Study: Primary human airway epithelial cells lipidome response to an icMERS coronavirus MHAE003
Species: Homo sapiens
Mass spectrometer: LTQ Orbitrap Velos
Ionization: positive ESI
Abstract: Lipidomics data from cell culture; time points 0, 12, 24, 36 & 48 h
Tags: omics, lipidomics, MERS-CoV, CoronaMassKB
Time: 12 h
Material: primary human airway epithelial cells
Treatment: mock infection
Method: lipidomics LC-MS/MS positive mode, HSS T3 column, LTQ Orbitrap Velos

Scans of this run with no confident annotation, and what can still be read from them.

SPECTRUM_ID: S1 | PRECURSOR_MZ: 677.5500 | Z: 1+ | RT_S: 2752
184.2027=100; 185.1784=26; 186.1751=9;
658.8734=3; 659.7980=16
Tentative composition C45H73O4+. This scan alone may not settle the call. Some main peaks are unassigned, so the spectrum may be mixed.

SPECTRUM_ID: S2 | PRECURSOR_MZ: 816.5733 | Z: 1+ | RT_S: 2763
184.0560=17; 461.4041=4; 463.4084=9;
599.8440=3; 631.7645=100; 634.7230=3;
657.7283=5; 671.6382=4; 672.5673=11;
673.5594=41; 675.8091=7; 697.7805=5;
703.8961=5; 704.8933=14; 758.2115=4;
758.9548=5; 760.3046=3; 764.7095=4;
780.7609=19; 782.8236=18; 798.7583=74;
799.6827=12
Ion formula C44H83NO10P+; adduct and structure open. This scan alone may not settle the call. Some main peaks are unassigned, so the spectrum may be mixed.

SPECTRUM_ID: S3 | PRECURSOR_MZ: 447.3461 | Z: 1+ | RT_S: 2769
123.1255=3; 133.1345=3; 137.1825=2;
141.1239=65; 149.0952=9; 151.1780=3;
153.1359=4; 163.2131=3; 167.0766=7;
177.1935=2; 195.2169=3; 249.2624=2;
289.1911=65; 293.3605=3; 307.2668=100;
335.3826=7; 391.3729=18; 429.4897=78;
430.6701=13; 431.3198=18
Tentative composition C28H47O4+. This scan alone may not settle the call. Some main peaks are unassigned, so the spectrum may be mixed.

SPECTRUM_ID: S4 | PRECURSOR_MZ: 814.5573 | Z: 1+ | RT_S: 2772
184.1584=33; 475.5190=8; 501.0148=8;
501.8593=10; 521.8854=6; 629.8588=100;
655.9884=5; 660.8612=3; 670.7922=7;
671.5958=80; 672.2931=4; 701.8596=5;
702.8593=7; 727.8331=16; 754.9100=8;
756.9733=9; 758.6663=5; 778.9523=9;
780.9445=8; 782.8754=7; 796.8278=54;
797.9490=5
Tentative composition C44H81NO10P+. This scan alone may not settle the call. Some main peaks are unassigned, so the spectrum may be mixed.

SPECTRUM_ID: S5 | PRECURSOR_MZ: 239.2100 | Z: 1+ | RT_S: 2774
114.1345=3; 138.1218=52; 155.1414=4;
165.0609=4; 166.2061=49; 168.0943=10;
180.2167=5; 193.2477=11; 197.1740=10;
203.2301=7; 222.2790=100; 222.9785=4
Ion formula C14H27N2O+; adduct and structure open. This scan alone may not settle the call. Some main peaks are unassigned, so the spectrum may be mixed.

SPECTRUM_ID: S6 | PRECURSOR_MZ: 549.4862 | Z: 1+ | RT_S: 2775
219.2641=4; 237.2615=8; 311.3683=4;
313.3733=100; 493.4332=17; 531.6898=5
Ion formula C35H65O4+; adduct and structure open. This scan alone may not settle the call. Some main peaks are unassigned, so the spectrum may be mixed.

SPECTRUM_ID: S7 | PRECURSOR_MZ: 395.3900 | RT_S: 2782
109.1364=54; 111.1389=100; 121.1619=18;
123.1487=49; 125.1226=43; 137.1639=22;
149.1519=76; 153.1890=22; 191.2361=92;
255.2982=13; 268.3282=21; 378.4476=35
Ion formula C26H51O2+; adduct and structure open. This scan alone may not settle the call. Some main peaks are unassigned, so the spectrum may be mixed.

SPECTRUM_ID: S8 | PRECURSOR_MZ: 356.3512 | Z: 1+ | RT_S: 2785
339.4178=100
Ion formula C22H46NO2+; adduct and structure open. Some main peaks are unassigned, so the spectrum may be mixed.

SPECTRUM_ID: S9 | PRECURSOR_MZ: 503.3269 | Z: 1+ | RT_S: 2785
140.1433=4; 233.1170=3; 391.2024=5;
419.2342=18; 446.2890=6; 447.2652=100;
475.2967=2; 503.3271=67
Neutral losses: C4H8 to 447.2652. Ranked ion formulas (unconfirmed): C32H43N2O3+, score 0.10.

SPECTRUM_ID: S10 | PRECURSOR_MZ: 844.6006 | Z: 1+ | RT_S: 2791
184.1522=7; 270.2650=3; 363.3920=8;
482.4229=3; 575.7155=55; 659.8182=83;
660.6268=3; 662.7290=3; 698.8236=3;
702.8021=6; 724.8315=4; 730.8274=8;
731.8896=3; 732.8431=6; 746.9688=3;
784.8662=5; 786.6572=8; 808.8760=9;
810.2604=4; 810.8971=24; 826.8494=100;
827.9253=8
Ion formula C46H87NO10P+; adduct and structure open. This scan alone may not settle the call. Some main peaks are unassigned, so the spectrum may be mixed.

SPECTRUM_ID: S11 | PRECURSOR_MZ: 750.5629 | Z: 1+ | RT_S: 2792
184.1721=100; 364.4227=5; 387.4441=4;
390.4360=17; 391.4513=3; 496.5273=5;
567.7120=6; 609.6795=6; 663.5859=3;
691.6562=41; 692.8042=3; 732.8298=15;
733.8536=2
Tentative composition C40H81NO9P+. This scan alone may not settle the call. Some main peaks are unassigned, so the spectrum may be mixed.

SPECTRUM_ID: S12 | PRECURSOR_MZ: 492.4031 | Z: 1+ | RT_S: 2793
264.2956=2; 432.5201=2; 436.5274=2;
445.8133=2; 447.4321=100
Tentative composition C30H54NO4+. This scan alone may not settle the call. Some main peaks are unassigned, so the spectrum may be mixed.

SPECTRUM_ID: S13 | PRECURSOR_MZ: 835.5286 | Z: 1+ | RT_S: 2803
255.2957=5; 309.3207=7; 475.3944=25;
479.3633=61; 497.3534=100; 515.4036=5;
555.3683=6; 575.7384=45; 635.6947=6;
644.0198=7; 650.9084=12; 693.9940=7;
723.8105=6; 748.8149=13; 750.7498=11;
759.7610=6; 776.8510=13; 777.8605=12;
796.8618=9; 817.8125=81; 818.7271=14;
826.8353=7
Tentative composition C48H76NaO10+. This scan alone may not settle the call. Some main peaks are unassigned, so the spectrum may be mixed.

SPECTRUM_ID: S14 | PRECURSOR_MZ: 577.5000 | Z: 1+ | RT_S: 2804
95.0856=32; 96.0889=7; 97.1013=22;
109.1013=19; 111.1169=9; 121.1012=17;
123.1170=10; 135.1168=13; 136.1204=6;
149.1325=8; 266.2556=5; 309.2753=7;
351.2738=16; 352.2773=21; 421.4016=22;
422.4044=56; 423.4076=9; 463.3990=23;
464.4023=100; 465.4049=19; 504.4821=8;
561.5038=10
Fragments with one fitting formula: 149.1325 C11H17+, 135.1168 C10H15+, 123.1170 C9H15+, 121.1012 C9H13+, 111.1169 C8H15+, 109.1013 C8H13+, 97.1013 C7H13+, 95.0856 C7H11+.

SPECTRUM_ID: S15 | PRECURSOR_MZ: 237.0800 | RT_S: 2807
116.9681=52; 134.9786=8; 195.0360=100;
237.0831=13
Probably not a sample metabolite as such: calcium adduct ion, CaC8H21O3S+. Estimated probability 0.93.
